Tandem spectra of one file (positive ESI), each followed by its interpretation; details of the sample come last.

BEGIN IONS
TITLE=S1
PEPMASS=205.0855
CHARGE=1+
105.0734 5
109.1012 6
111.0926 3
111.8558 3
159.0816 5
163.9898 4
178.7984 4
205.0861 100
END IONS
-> Tentative composition C12H13O3+. Retention time: 10.3 min.

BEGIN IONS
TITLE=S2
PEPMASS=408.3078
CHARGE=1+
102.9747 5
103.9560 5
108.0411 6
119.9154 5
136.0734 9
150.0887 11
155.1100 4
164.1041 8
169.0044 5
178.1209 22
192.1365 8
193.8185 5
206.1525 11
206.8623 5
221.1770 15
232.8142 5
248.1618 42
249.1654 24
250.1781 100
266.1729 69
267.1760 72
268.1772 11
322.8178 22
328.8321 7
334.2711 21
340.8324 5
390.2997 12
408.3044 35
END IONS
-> Tentative composition C22H43NNaO4+. Another ion of the same compound would help confirm this. Estimated probability 0.80. Retention time: 9.7 min.

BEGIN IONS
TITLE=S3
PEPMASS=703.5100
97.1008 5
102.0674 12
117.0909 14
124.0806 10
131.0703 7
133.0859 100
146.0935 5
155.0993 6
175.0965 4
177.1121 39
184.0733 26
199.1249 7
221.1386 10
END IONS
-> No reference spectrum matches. Formula: undetermined. Fragments with one fitting formula: 133.0859 C6H13O3+, 131.0703 C6H11O3+, 117.0909 C6H13O2+. Possible markers: 133.0859 (polyethylene glycol unit). Retention time: 10.1 min.

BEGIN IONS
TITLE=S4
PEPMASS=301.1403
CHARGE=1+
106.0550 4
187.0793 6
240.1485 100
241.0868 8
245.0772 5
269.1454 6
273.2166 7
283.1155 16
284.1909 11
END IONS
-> Tentative composition C16H22NaO4+. Estimated probability 0.66. Retention time: 9.8 min.
Ranked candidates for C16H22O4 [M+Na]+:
Dibutyl phthalate, CCCCOC(=O)c1ccccc1C(=O)OCCCC: 0.38
other: 0.62

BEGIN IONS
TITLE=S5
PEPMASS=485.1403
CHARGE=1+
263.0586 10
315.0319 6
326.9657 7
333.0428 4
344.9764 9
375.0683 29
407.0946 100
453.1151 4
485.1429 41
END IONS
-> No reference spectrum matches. Ranked ion formulas (unconfirmed): C21H29N2O7S2+ 0.39. Precursor loses C6H6 to 407.0946. Retention time: 9.9 min.

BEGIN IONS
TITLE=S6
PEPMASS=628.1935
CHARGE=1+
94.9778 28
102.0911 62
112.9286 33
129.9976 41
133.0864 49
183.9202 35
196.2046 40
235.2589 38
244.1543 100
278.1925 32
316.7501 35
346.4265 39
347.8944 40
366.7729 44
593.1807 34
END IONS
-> Reads as siloxane background ion. This scan alone may not settle the call. Estimated probability 0.93. Retention time: 10.2 min.

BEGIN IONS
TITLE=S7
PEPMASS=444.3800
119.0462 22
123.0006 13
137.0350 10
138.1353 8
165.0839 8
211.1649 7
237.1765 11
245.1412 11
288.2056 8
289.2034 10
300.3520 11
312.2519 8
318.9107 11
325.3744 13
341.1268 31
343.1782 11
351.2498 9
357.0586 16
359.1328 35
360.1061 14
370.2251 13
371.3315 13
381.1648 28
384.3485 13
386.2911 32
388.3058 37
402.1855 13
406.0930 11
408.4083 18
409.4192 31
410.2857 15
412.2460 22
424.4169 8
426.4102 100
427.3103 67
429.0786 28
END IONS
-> Reads as siloxane background ion. This scan alone may not settle the call. Estimated probability 0.93. Retention time: 9.7 min.

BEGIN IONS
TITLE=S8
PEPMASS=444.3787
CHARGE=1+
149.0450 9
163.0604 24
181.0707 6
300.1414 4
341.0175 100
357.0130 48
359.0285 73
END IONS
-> Reads as siloxane background ion. Estimated probability 0.95. Retention time: 10.2 min.

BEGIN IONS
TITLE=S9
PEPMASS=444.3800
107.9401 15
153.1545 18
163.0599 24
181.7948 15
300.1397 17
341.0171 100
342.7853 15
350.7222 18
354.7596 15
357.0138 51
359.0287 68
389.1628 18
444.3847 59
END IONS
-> Reads as siloxane background ion. Estimated probability 0.95. Retention time: 9.8 min.

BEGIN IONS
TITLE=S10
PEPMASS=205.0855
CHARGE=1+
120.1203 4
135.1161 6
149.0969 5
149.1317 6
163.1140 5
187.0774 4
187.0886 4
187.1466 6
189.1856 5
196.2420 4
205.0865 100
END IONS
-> Tentative composition C12H13O3+. Retention time: 9.8 min.

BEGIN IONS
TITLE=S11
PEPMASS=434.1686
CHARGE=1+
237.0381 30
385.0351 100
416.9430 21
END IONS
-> Tentative composition C22H26F2N3O2S+. This scan alone may not settle the call. Much of the strong signal is not assigned to this ion. Retention time: 10.1 min.

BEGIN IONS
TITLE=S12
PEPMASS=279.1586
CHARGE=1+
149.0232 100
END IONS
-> [M+H]+ of C16H22O4; a weak lead is Dibutyl phthalate, CCCCOC(=O)c1ccccc1C(=O)OCCCC or something close to it. Likely class: Benzene and substituted derivatives. Estimated probability 0.52. Retention time: 10.1 min.
Ranked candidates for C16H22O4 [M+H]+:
Dibutyl phthalate, CCCCOC(=O)c1ccccc1C(=O)OCCCC: 0.52
Diisobutyl phthalate, CC(C)COC(=O)c1ccccc1C(=O)OCC(C)C: 0.07
MEHP, CCCCC(CC)COC(=O)c1ccccc1C(=O)O: 0.05
other: 0.36

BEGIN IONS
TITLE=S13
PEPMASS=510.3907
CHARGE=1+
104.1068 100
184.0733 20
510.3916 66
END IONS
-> Probably LPC O-18:0, C26H56NO6P, as [M+H]+. Estimated probability 0.75. Retention time: 10.0 min.

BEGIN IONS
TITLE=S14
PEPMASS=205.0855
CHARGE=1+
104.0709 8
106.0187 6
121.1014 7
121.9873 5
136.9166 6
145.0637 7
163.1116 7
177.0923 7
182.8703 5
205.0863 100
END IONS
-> Tentative composition C12H13O3+. This scan alone may not settle the call. Retention time: 9.7 min.

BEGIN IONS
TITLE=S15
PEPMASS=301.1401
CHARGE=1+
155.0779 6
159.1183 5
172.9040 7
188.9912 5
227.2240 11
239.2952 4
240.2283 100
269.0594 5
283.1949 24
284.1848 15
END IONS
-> Tentative composition C16H22NaO4+. This scan alone may not settle the call. Retention time: 10.3 min.

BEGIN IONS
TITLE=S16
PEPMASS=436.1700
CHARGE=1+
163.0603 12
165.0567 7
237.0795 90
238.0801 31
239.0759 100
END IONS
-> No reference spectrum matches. Ranked ion formulas (unconfirmed): C16H32NNaO9P+ 0.40. Fragments with one fitting formula: 163.0603 C6H11O5+. Retention time: 10.2 min.

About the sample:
Species: Homo sapiens
Mass spectrometer: LTQ Velos ETD
Sample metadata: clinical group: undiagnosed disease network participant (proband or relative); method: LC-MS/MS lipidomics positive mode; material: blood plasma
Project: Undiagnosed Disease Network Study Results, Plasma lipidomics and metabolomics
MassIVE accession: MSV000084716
